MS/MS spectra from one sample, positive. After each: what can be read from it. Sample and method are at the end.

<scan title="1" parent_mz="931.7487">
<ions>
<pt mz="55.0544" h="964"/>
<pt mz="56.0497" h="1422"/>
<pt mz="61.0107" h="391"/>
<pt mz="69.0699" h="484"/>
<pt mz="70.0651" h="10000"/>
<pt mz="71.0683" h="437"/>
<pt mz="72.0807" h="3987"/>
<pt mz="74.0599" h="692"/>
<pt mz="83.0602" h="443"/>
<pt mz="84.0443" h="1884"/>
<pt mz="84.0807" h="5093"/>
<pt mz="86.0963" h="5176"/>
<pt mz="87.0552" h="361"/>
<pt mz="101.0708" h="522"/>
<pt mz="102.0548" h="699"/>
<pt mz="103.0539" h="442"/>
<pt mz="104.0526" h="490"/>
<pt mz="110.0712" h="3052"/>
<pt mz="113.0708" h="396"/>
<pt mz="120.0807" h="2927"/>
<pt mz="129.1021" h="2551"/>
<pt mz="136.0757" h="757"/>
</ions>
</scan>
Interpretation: Small ions: 110.0712 C5H8N3+, 102.0548 C4H8NO2+, 101.0708 C4H9N2O+, 86.0963 C5H12N+, 84.0807 C5H10N+, 84.0443 C4H6NO+, 74.0599 C3H8NO+, 72.0807 C4H10N+, 70.0651 C4H8N+, 56.0497 C3H6N+, 55.0544 C4H7+. Often a marker: 110.0712 (histidine immonium), 86.0963 (leucine or isoleucine immonium), 84.0807 (lysine or pipecolate immonium); isomers are possible. No confident formula. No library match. RT = 5.1 min

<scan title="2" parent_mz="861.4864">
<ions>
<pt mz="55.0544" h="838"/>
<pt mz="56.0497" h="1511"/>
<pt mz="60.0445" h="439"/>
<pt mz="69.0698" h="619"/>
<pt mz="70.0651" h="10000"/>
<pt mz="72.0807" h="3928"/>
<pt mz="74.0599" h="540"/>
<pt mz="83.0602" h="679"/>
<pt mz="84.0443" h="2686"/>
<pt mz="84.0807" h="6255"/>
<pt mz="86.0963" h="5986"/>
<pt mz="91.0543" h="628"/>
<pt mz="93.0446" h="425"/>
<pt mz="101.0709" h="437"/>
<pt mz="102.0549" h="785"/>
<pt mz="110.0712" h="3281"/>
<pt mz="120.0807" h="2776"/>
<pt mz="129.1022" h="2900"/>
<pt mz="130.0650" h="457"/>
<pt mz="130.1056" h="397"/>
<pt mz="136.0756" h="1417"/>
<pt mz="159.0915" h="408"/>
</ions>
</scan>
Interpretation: Small ions: 110.0712 C5H8N3+, 102.0549 C4H8NO2+, 91.0543 C7H7+, 86.0963 C5H12N+, 84.0807 C5H10N+, 84.0443 C4H6NO+, 83.0602 C4H7N2+, 74.0599 C3H8NO+, 72.0807 C4H10N+, 70.0651 C4H8N+, 69.0698 C5H9+, 56.0497 C3H6N+, 55.0544 C4H7+. Often a marker: 110.0712 (histidine immonium), 86.0963 (leucine or isoleucine immonium), 84.0807 (lysine or pipecolate immonium); isomers are possible. No confident formula. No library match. RT = 5.1 min

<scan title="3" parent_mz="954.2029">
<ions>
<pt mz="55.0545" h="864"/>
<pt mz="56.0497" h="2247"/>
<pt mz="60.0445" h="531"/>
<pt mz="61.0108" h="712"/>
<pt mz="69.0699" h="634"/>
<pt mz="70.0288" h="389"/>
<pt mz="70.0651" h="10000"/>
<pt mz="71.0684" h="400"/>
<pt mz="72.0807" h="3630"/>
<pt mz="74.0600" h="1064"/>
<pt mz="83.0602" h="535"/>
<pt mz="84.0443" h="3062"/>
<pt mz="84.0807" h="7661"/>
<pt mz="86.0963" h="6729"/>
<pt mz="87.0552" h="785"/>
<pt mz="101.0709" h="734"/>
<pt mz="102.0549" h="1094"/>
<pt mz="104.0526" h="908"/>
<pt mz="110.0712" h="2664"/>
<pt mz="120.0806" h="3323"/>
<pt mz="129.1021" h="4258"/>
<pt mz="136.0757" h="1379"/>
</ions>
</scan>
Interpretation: Small ions: 110.0712 C5H8N3+, 102.0549 C4H8NO2+, 101.0709 C4H9N2O+, 87.0552 C3H7N2O+, 86.0963 C5H12N+, 84.0807 C5H10N+, 84.0443 C4H6NO+, 83.0602 C4H7N2+, 74.0600 C3H8NO+, 72.0807 C4H10N+, 70.0651 C4H8N+, 69.0699 C5H9+, 60.0445 C2H6NO+, 56.0497 C3H6N+, 55.0545 C4H7+. Often a marker: 110.0712 (histidine immonium), 86.0963 (leucine or isoleucine immonium), 84.0807 (lysine or pipecolate immonium); isomers are possible. No confident formula. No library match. RT = 5.1 min

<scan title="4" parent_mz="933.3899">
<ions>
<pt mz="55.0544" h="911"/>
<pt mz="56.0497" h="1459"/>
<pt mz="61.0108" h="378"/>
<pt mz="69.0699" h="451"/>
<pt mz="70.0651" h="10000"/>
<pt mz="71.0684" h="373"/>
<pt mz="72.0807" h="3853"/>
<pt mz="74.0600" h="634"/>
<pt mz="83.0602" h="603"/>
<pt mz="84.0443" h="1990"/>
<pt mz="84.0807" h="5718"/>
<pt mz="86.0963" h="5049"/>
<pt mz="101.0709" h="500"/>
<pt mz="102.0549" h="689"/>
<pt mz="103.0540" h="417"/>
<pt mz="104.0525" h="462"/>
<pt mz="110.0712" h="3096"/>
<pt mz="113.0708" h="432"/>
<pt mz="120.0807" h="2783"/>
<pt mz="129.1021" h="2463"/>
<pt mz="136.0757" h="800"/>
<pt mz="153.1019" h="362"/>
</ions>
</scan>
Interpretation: Small ions: 110.0712 C5H8N3+, 102.0549 C4H8NO2+, 86.0963 C5H12N+, 84.0807 C5H10N+, 84.0443 C4H6NO+, 83.0602 C4H7N2+, 74.0600 C3H8NO+, 72.0807 C4H10N+, 70.0651 C4H8N+, 56.0497 C3H6N+, 55.0544 C4H7+. Often a marker: 110.0712 (histidine immonium), 86.0963 (leucine or isoleucine immonium), 84.0807 (lysine or pipecolate immonium); isomers are possible. No confident formula. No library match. RT = 5.1 min

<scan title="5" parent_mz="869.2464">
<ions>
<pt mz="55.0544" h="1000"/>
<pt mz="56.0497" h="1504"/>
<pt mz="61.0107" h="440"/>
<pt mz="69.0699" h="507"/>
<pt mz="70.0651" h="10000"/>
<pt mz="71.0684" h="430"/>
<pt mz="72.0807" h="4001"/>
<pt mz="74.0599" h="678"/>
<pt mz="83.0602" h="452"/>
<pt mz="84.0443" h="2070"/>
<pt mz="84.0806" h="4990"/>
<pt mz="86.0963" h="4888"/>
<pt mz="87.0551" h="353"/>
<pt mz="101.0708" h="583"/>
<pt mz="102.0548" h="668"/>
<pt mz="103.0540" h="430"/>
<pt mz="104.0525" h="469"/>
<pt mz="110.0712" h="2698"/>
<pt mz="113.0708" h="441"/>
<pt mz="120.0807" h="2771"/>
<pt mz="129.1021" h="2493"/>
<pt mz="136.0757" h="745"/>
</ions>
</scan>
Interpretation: Small ions: 110.0712 C5H8N3+, 102.0548 C4H8NO2+, 101.0708 C4H9N2O+, 86.0963 C5H12N+, 84.0806 C5H10N+, 84.0443 C4H6NO+, 74.0599 C3H8NO+, 72.0807 C4H10N+, 70.0651 C4H8N+, 69.0699 C5H9+, 56.0497 C3H6N+, 55.0544 C4H7+. Often a marker: 110.0712 (histidine immonium), 86.0963 (leucine or isoleucine immonium), 84.0806 (lysine or pipecolate immonium); isomers are possible. No confident formula. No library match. RT = 5.1 min

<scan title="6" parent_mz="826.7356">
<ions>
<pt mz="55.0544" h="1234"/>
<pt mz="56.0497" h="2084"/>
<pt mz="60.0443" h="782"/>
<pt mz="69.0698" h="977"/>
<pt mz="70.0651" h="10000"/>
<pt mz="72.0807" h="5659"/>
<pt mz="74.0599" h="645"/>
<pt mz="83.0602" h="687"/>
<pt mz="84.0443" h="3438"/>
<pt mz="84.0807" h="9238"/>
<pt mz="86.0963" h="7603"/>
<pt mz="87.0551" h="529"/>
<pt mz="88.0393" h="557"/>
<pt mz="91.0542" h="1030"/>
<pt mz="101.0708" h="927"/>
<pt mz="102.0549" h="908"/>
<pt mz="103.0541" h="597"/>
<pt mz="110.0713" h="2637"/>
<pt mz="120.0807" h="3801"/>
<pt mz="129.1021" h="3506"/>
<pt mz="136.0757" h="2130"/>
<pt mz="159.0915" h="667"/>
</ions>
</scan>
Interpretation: Small ions: 159.0915 C10H11N2+, 110.0713 C5H8N3+, 103.0541 C8H7+, 102.0549 C4H8NO2+, 101.0708 C4H9N2O+, 91.0542 C7H7+, 88.0393 C3H6NO2+, 87.0551 C3H7N2O+, 86.0963 C5H12N+, 84.0807 C5H10N+, 84.0443 C4H6NO+, 83.0602 C4H7N2+, 74.0599 C3H8NO+, 72.0807 C4H10N+, 70.0651 C4H8N+, 69.0698 C5H9+, 60.0443 C2H6NO+, 56.0497 C3H6N+, 55.0544 C4H7+. Often a marker: 110.0713 (histidine immonium), 86.0963 (leucine or isoleucine immonium), 84.0807 (lysine or pipecolate immonium); isomers are possible. No confident formula. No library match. RT = 5.1 min

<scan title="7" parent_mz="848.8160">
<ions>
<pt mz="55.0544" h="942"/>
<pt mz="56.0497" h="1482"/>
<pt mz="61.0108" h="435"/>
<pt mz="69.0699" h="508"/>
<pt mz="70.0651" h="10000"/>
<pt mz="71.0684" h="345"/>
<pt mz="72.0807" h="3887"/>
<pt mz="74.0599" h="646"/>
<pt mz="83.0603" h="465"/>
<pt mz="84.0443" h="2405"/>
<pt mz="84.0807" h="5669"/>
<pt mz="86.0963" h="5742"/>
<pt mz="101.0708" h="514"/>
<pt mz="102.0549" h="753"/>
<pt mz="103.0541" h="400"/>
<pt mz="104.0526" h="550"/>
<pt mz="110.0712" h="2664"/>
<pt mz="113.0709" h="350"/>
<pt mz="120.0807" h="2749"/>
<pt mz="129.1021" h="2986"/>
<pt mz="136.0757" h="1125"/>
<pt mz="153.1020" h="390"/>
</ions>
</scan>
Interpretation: Small ions: 110.0712 C5H8N3+, 102.0549 C4H8NO2+, 101.0708 C4H9N2O+, 86.0963 C5H12N+, 84.0807 C5H10N+, 84.0443 C4H6NO+, 74.0599 C3H8NO+, 72.0807 C4H10N+, 70.0651 C4H8N+, 69.0699 C5H9+, 56.0497 C3H6N+, 55.0544 C4H7+. Often a marker: 110.0712 (histidine immonium), 86.0963 (leucine or isoleucine immonium), 84.0807 (lysine or pipecolate immonium); isomers are possible. No confident formula. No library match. RT = 5.1 min

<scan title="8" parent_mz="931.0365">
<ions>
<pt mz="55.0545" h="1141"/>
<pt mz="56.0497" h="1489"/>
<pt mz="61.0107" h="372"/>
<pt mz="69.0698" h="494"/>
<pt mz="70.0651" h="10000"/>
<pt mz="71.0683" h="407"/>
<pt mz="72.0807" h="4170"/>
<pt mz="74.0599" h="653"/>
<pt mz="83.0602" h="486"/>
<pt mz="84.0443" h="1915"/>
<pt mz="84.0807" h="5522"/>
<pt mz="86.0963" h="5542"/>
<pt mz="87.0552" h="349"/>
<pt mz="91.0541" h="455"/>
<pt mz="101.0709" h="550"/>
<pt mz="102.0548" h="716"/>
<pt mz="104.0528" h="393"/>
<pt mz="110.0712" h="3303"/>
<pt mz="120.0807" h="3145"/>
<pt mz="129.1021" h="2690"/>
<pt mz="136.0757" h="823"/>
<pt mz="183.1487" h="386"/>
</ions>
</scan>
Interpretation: Small ions: 110.0712 C5H8N3+, 102.0548 C4H8NO2+, 101.0709 C4H9N2O+, 86.0963 C5H12N+, 84.0807 C5H10N+, 84.0443 C4H6NO+, 74.0599 C3H8NO+, 72.0807 C4H10N+, 70.0651 C4H8N+, 56.0497 C3H6N+, 55.0545 C4H7+. Often a marker: 110.0712 (histidine immonium), 86.0963 (leucine or isoleucine immonium), 84.0807 (lysine or pipecolate immonium); isomers are possible. No confident formula. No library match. RT = 5.2 min

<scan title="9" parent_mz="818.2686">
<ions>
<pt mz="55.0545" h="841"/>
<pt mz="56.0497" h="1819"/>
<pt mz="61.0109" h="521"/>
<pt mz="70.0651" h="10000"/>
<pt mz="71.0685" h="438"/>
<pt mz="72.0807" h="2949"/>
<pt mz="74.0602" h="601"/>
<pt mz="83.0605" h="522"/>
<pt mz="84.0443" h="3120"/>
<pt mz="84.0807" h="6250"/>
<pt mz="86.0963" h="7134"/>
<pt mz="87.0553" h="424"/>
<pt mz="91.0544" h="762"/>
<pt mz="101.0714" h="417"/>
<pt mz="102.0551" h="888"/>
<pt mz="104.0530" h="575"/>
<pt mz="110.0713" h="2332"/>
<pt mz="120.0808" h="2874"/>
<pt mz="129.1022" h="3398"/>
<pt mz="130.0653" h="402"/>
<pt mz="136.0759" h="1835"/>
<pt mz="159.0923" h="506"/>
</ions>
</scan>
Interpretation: Small ions: 110.0713 C5H8N3+, 102.0551 C4H8NO2+, 91.0544 C7H7+, 86.0963 C5H12N+, 84.0807 C5H10N+, 84.0443 C4H6NO+, 83.0605 C4H7N2+, 74.0602 C3H8NO+, 72.0807 C4H10N+, 70.0651 C4H8N+, 56.0497 C3H6N+, 55.0545 C4H7+. Often a marker: 110.0713 (histidine immonium), 86.0963 (leucine or isoleucine immonium), 84.0807 (lysine or pipecolate immonium); isomers are possible. No confident formula. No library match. RT = 5.2 min

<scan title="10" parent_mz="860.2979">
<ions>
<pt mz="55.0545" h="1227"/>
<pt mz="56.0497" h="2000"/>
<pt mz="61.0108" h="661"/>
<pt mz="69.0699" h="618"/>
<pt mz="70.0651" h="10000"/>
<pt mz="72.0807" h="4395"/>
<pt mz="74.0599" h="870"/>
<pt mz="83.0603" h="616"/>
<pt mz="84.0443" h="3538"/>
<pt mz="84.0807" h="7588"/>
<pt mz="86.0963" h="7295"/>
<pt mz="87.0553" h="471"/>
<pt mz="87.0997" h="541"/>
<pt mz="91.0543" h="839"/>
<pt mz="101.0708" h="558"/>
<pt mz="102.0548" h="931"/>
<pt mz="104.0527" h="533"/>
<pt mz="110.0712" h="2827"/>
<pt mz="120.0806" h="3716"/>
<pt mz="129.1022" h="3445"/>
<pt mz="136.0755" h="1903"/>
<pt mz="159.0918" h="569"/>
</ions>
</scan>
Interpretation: Small ions: 159.0918 C10H11N2+, 110.0712 C5H8N3+, 102.0548 C4H8NO2+, 101.0708 C4H9N2O+, 91.0543 C7H7+, 86.0963 C5H12N+, 84.0807 C5H10N+, 84.0443 C4H6NO+, 83.0603 C4H7N2+, 74.0599 C3H8NO+, 72.0807 C4H10N+, 70.0651 C4H8N+, 69.0699 C5H9+, 56.0497 C3H6N+, 55.0545 C4H7+. Often a marker: 110.0712 (histidine immonium), 86.0963 (leucine or isoleucine immonium), 84.0807 (lysine or pipecolate immonium); isomers are possible. No confident formula. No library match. RT = 5.2 min

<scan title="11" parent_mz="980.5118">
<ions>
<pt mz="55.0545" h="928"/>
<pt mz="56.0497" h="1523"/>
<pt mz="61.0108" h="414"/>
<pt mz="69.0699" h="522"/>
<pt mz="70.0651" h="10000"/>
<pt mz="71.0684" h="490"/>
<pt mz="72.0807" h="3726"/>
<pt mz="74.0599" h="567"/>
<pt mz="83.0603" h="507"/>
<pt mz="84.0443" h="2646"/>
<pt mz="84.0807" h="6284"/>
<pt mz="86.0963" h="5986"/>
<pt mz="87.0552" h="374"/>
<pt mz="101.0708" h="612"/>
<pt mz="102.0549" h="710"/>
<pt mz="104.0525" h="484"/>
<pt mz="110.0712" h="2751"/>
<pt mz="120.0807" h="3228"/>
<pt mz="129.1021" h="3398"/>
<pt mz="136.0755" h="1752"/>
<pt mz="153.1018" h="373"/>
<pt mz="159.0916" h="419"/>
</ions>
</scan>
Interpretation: Small ions: 110.0712 C5H8N3+, 102.0549 C4H8NO2+, 101.0708 C4H9N2O+, 86.0963 C5H12N+, 84.0807 C5H10N+, 84.0443 C4H6NO+, 83.0603 C4H7N2+, 74.0599 C3H8NO+, 72.0807 C4H10N+, 70.0651 C4H8N+, 69.0699 C5H9+, 56.0497 C3H6N+, 55.0545 C4H7+. Often a marker: 110.0712 (histidine immonium), 86.0963 (leucine or isoleucine immonium), 84.0807 (lysine or pipecolate immonium); isomers are possible. No confident formula. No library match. RT = 5.2 min

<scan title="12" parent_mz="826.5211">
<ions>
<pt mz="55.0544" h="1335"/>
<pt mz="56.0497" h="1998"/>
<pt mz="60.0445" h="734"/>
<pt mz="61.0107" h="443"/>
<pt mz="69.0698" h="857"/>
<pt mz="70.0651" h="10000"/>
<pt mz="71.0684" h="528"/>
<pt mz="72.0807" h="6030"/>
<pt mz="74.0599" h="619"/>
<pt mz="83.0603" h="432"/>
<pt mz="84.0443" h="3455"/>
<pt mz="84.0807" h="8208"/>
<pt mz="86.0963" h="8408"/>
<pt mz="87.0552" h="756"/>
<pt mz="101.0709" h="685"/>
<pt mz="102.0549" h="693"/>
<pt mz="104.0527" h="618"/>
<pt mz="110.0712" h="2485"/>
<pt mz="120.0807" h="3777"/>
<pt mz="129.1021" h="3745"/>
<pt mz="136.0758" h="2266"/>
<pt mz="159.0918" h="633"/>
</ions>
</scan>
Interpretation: Small ions: 159.0918 C10H11N2+, 110.0712 C5H8N3+, 102.0549 C4H8NO2+, 101.0709 C4H9N2O+, 87.0552 C3H7N2O+, 86.0963 C5H12N+, 84.0807 C5H10N+, 84.0443 C4H6NO+, 74.0599 C3H8NO+, 72.0807 C4H10N+, 70.0651 C4H8N+, 69.0698 C5H9+, 60.0445 C2H6NO+, 56.0497 C3H6N+, 55.0544 C4H7+. Often a marker: 110.0712 (histidine immonium), 86.0963 (leucine or isoleucine immonium), 84.0807 (lysine or pipecolate immonium); isomers are possible. No confident formula. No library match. RT = 5.2 min

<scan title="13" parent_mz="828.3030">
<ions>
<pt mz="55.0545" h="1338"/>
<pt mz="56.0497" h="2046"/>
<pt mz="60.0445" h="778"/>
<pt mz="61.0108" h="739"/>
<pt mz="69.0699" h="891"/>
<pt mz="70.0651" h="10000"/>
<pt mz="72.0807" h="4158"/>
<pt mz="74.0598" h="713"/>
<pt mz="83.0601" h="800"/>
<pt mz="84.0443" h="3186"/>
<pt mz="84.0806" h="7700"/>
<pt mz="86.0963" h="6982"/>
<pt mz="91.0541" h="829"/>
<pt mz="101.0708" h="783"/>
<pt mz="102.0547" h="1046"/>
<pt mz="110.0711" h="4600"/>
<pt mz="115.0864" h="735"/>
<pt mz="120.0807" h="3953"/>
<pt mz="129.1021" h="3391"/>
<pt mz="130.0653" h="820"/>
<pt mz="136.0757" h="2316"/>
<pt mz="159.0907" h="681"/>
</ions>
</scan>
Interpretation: Small ions: 130.0653 C9H8N+, 115.0864 C5H11N2O+, 110.0711 C5H8N3+, 102.0547 C4H8NO2+, 101.0708 C4H9N2O+, 91.0541 C7H7+, 86.0963 C5H12N+, 84.0806 C5H10N+, 84.0443 C4H6NO+, 83.0601 C4H7N2+, 74.0598 C3H8NO+, 72.0807 C4H10N+, 70.0651 C4H8N+, 69.0699 C5H9+, 60.0445 C2H6NO+, 56.0497 C3H6N+, 55.0545 C4H7+. Often a marker: 110.0711 (histidine immonium), 86.0963 (leucine or isoleucine immonium), 84.0806 (lysine or pipecolate immonium); isomers are possible. No confident formula. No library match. RT = 5.2 min

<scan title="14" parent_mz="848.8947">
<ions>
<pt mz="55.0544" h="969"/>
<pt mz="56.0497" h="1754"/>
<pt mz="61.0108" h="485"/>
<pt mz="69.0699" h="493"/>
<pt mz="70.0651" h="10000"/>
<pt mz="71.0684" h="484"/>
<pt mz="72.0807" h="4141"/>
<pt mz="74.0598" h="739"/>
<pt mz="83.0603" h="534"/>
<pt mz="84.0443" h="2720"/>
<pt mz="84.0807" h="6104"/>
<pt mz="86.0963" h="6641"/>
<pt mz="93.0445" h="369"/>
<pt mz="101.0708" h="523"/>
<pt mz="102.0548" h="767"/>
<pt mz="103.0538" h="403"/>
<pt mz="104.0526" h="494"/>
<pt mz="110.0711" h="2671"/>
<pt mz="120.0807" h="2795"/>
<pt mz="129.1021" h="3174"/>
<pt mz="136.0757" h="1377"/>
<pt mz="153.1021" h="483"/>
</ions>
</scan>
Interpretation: Small ions: 110.0711 C5H8N3+, 102.0548 C4H8NO2+, 101.0708 C4H9N2O+, 86.0963 C5H12N+, 84.0807 C5H10N+, 84.0443 C4H6NO+, 83.0603 C4H7N2+, 74.0598 C3H8NO+, 72.0807 C4H10N+, 70.0651 C4H8N+, 56.0497 C3H6N+, 55.0544 C4H7+. Often a marker: 110.0711 (histidine immonium), 86.0963 (leucine or isoleucine immonium), 84.0807 (lysine or pipecolate immonium); isomers are possible. No confident formula. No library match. RT = 5.2 min

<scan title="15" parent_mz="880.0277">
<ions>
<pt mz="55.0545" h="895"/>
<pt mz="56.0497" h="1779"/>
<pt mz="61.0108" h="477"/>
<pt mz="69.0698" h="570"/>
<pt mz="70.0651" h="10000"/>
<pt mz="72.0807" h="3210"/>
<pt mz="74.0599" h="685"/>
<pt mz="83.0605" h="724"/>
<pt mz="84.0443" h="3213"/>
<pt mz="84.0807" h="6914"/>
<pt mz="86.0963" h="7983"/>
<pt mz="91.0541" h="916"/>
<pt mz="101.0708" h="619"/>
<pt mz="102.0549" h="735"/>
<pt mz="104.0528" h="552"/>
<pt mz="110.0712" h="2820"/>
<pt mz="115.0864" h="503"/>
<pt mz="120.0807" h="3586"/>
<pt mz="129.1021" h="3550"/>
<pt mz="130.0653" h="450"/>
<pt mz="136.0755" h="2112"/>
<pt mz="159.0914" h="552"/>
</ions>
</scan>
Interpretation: Small ions: 159.0914 C10H11N2+, 115.0864 C5H11N2O+, 110.0712 C5H8N3+, 102.0549 C4H8NO2+, 101.0708 C4H9N2O+, 91.0541 C7H7+, 86.0963 C5H12N+, 84.0807 C5H10N+, 84.0443 C4H6NO+, 83.0605 C4H7N2+, 74.0599 C3H8NO+, 72.0807 C4H10N+, 70.0651 C4H8N+, 69.0698 C5H9+, 56.0497 C3H6N+, 55.0545 C4H7+. Often a marker: 110.0712 (histidine immonium), 86.0963 (leucine or isoleucine immonium), 84.0807 (lysine or pipecolate immonium); isomers are possible. No confident formula. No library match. RT = 5.2 min

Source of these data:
Sample origin: Mus musculus
Acquired on: Q Exactive
Material: liver
Extract: 70% methanol
Data set: BAAT knockout mouse metabolome
